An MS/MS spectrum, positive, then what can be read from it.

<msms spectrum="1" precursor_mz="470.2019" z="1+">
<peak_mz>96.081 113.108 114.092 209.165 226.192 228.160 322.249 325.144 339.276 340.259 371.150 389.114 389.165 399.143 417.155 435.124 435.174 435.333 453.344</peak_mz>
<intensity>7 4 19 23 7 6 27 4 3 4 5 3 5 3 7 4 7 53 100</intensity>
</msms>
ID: Likely formula C22H28O10 ([M+NH4]+, ion C22H32NO10+). Some main peaks are unassigned, so the spectrum may be mixed. Observed at 266 s.

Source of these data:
Source given for the study: environmental samples
Acquired on: Q Exactive
Extract: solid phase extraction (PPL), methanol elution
Method: C18 reverse phase, Q Exactive
Material: seawater dissolved organic matter
Setting: reef
Depth (m): 10
Dataset: DOM samples from Aruba 2019
Accession: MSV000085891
